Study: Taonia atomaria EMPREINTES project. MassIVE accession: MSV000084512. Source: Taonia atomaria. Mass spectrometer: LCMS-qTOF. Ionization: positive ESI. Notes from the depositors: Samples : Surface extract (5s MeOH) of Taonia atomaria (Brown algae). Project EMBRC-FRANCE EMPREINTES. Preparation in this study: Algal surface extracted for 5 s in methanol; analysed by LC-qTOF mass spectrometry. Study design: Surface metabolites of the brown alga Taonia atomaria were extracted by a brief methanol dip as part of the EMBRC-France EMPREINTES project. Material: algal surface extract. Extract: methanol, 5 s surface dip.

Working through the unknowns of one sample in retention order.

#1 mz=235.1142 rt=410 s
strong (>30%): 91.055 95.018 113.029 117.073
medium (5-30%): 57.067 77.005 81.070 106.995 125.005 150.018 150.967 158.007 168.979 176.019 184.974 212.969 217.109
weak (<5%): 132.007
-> Best ion formula, uncertain: C14H19OS+.
Peak formulas, by exact mass: 77.005 C2H5OS+ | 81.070 C6H9+ | 91.055 C7H7+ | 117.073 C6H13S+ | 125.005 C6H5OS+

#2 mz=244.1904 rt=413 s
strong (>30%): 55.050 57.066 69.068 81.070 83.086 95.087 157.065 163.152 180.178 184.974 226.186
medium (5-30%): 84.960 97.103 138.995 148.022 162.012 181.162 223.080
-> Composition C13H26NO3+; not identified further. This scan alone may not settle the call. Much of the strong signal is not assigned to this ion.

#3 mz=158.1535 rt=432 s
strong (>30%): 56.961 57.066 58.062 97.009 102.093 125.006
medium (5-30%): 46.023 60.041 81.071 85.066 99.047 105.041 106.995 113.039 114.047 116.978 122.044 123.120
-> Fragments with one fitting formula: 85.066 C5H9O+.

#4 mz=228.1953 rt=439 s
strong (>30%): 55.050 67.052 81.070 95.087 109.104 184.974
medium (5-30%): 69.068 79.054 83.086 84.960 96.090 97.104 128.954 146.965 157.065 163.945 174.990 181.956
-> Composition C13H26NO2+; not identified further. Much of the strong signal is not assigned to this ion.

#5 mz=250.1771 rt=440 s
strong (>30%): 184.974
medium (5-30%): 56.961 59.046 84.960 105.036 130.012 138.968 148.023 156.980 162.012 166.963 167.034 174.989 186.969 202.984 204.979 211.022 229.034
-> Composition C13H25NNaO2+; not identified further. Another ion of the same compound would help confirm this. Much of the strong signal is not assigned to this ion.

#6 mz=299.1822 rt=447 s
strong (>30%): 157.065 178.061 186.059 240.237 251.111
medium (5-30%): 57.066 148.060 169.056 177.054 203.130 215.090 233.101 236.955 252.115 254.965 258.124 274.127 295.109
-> No confident match or formula.

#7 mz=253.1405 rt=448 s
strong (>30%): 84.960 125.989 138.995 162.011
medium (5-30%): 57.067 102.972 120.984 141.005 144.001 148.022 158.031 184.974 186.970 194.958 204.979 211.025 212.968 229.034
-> Best ion formula, uncertain: C12H22NaO4+. The call may need more than this one scan. Much of the strong signal is not assigned to this ion.

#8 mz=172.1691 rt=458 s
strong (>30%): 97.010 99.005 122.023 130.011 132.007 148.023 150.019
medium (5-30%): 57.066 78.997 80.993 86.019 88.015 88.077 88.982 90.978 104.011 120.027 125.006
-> Best ion formula, uncertain: C10H22NO+. Much of the strong signal is not assigned to this ion.

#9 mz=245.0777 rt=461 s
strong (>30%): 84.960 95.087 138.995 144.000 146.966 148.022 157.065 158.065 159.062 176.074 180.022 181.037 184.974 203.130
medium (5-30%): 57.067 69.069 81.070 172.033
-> Best ion formula, uncertain: C12H14NaO4+. This scan alone may not settle the call. Much of the strong signal is not assigned to this ion.

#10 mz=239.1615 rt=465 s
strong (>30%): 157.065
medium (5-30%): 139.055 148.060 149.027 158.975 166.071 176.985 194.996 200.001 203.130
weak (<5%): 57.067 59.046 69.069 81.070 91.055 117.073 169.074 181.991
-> Best ion formula, uncertain: C14H23O3+. The call may need more than this one scan. Much of the strong signal is not assigned to this ion.

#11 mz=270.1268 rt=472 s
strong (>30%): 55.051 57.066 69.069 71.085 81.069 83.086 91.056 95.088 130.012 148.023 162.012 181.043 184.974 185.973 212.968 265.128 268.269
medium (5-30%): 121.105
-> Fragments with one fitting formula: 83.086 C6H11+, 71.085 C5H11+.

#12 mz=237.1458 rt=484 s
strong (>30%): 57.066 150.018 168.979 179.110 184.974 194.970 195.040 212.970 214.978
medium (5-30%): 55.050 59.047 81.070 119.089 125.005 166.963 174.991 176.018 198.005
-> Best ion formula, uncertain: C12H22NaO3+. The call may need more than this one scan. Much of the strong signal is not assigned to this ion.

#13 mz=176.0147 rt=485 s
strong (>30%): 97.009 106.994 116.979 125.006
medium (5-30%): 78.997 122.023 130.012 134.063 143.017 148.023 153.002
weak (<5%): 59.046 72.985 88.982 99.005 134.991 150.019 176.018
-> Probably not a sample metabolite as such: calcium adduct ion, CaC8H8O2+.

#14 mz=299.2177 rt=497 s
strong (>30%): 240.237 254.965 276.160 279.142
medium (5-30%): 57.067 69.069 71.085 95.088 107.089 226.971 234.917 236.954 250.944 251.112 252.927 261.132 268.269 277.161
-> Fragments with one fitting formula: 71.085 C5H11+, 69.069 C5H9+.

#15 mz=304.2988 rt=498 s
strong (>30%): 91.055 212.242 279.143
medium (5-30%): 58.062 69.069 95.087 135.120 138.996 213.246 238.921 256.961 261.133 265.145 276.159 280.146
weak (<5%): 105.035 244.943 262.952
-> Fragments with one fitting formula: 91.055 C7H7+, 69.069 C5H9+. Often a marker: 91.055 (benzyl or tropylium); isomers are possible.

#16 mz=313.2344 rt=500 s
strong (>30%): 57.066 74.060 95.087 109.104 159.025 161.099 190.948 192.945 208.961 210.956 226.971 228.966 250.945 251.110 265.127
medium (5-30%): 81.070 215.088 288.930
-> Best ion formula, uncertain: C18H33O4+. The call may need more than this one scan.

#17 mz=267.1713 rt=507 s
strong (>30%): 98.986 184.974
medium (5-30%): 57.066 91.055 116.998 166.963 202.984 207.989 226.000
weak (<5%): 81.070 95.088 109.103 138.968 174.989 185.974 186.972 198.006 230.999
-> Best ion formula, uncertain: C19H23O+. The call may need more than this one scan. Much of the strong signal is not assigned to this ion.

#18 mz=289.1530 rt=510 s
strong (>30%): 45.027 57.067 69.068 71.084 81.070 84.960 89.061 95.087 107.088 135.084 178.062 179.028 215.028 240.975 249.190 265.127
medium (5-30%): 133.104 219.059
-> Composition C12H27NaO4P+; not identified further. Another ion of the same compound would help confirm this. Much of the strong signal is not assigned to this ion.

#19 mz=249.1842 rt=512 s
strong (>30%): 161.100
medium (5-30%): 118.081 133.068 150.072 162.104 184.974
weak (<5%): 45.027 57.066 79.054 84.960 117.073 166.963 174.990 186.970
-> Best ion formula, uncertain: C16H25O2+. This scan alone may not settle the call. Much of the strong signal is not assigned to this ion.

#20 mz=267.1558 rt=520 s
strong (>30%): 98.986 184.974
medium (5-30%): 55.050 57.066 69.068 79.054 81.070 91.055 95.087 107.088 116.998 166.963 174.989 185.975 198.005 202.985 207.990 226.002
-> Composition C13H24NaO4+; not identified further. Another ion of the same compound would help confirm this. Much of the strong signal is not assigned to this ion.

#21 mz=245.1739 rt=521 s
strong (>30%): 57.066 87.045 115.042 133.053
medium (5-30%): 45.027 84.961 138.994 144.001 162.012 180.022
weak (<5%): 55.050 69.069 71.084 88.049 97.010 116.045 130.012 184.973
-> Likely formula C13H24O4 ([M+H]+, ion C13H25O4+). Much of the strong signal is not assigned to this ion.

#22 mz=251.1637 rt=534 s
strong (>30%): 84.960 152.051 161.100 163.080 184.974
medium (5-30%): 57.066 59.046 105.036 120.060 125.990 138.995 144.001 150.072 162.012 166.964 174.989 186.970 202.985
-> Best ion formula, uncertain: C15H23O3+. The call may need more than this one scan. Much of the strong signal is not assigned to this ion.

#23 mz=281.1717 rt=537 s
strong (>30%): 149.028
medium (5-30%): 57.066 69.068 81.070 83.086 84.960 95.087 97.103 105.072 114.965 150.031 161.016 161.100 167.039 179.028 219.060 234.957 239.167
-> Best ion formula, uncertain: C14H26NaO4+. Another ion of the same compound would help confirm this. Much of the strong signal is not assigned to this ion.

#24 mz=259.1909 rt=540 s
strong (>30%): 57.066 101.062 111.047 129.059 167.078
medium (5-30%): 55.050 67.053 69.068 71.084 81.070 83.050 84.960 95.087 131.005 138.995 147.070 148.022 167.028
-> Best ion formula, uncertain: C14H27O4+. This scan alone may not settle the call. Much of the strong signal is not assigned to this ion.

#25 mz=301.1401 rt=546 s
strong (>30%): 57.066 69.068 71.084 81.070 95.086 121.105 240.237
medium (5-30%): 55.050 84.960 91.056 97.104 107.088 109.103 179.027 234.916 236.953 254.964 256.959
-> Best ion formula, uncertain: C16H22NaO4+. This scan alone may not settle the call. Much of the strong signal is not assigned to this ion.
